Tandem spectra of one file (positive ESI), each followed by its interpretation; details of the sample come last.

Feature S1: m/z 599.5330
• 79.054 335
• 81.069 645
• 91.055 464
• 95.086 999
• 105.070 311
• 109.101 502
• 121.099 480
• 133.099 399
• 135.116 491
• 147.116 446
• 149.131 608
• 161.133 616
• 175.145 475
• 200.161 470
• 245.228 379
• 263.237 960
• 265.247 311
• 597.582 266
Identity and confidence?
Fragments with one fitting formula: 161.133 C12H17+, 135.116 C10H15+, 109.101 C8H13+, 105.070 C8H9+, 95.086 C7H11+, 91.055 C7H7+, 79.054 C6H7+. Possible markers: 91.055 (benzyl or tropylium). tR 375 s.

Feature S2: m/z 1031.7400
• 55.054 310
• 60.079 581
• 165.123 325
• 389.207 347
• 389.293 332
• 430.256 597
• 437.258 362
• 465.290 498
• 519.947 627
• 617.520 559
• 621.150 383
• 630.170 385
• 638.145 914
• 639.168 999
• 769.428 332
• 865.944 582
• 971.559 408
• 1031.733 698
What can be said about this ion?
Fragments with one fitting formula: 165.123 C6H17N2O3+, 55.054 C4H7+. tR 376 s.

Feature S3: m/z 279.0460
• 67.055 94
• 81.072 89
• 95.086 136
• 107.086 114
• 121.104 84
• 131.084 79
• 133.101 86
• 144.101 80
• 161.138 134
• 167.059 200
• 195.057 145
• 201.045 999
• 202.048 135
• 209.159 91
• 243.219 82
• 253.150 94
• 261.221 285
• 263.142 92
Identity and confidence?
Fragments with one fitting formula: 67.055 C5H7+. tR 376 s.

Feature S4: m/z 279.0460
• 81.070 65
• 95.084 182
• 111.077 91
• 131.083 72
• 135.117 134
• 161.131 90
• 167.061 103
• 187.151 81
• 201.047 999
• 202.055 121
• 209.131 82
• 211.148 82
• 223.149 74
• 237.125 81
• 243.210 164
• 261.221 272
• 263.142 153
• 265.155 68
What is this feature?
Fragments with one fitting formula: 81.070 C6H9+. tR 377 s.

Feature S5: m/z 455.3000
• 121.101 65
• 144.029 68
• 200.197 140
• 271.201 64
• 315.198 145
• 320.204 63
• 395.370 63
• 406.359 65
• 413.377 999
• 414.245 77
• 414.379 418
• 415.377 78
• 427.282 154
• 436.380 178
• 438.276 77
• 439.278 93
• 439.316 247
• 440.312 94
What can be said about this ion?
Fragments with one fitting formula: 121.101 C9H13+. tR 377 s.

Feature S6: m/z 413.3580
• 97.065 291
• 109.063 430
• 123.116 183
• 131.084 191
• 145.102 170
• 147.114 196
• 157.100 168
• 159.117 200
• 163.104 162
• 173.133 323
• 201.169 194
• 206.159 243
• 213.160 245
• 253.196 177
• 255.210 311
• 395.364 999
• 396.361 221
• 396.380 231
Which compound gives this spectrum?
Fragments with one fitting formula: 173.133 C13H17+, 159.117 C12H15+, 145.102 C11H13+. tR 378 s.

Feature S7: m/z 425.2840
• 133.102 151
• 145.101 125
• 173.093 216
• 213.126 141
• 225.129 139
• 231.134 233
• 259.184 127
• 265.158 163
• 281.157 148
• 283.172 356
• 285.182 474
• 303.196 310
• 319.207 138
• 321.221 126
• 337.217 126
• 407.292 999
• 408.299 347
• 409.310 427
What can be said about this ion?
Fragments with one fitting formula: 133.102 C10H13+. tR 378 s.

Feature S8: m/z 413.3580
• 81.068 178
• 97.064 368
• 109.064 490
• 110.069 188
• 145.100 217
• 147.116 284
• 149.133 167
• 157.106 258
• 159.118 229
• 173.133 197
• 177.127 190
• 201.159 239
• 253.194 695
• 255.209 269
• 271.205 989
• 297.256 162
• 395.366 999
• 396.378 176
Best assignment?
Fragments with one fitting formula: 173.133 C13H17+, 159.118 C12H15+, 149.133 C11H17+. tR 378 s.

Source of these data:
Organism: Lecanicillium psalliotae
Acquired on: Xevo TQ MS
Sample metadata: medium: oats; strain: H35
Project: L psaliote H35 pure compared on three substrates
Tags: Hyperparasite fungi
MassIVE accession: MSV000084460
